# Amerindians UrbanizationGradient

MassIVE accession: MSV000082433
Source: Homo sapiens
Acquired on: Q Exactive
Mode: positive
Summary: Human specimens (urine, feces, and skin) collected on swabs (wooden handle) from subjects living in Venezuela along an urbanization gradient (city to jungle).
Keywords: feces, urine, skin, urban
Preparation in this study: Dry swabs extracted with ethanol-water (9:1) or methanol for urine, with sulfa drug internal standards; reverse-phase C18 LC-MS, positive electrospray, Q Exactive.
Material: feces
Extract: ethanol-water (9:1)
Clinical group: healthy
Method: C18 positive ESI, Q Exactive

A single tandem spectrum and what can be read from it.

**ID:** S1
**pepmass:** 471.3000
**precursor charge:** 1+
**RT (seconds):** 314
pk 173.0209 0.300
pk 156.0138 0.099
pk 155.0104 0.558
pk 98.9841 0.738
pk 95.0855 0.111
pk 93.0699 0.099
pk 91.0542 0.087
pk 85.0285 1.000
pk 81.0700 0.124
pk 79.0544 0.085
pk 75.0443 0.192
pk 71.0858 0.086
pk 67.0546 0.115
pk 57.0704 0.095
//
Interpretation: Small ions: 95.0855 C7H11+, 93.0699 C7H9+, 91.0542 C7H7+, 85.0285 C4H5O2+, 81.0700 C6H9+, 79.0544 C6H7+, 75.0443 C3H7O2+, 71.0858 C5H11+, 67.0546 C5H7+, 57.0704 C4H9+. No confident formula. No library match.
